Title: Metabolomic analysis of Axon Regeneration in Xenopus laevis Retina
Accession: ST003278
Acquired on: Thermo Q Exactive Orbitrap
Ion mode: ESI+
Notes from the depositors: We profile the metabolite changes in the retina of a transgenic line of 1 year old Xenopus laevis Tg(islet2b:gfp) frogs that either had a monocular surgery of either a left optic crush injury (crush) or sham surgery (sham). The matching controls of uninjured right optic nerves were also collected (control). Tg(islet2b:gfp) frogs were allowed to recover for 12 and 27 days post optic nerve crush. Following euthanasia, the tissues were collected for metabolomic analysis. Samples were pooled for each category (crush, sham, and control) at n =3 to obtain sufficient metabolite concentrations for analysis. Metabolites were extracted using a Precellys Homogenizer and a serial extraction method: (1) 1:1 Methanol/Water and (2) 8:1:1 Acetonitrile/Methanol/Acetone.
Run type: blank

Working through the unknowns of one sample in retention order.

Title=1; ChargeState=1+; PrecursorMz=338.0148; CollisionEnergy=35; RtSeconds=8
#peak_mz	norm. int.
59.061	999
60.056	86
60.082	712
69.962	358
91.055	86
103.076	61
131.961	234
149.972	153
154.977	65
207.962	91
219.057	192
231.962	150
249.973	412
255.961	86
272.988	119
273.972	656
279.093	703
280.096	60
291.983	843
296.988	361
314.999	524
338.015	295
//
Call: Low-mass fragments fit 103.076 C5H11O2+, 91.055 C7H7+.

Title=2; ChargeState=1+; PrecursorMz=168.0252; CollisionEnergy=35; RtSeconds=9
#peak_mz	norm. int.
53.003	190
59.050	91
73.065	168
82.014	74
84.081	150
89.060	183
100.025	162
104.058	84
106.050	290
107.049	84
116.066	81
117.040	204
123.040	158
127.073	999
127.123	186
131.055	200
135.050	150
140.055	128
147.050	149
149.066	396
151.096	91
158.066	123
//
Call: Low-mass fragments fit 107.049 C7H7O+.

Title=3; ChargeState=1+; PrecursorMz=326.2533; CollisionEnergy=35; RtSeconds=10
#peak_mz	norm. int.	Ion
57.034	69	C3H5O+
59.050	999	C3H7O+
98.985	35
117.091	177	C6H13O2+
175.133	41	C9H19O3+
261.030	48
262.031	21
281.100	34
309.227	71	C15H33O6+
//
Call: Likely PPG (5), CC(O)COC(C)COC(C)COC(C)COC(C)CO or a close isomer (C15H32O6, [M+NH4]+). Class: Organooxygen compounds. (p = 0.88).
Candidates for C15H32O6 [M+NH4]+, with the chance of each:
  PPG (5), CC(O)COC(C)COC(C)COC(C)COC(C)CO 35%
  OCCCOCCCOCCCOCCCOCCCO 9%
  CC(O)COCC(C)OC(C)COCC(C)OC(C)CO 3%
  other 53%
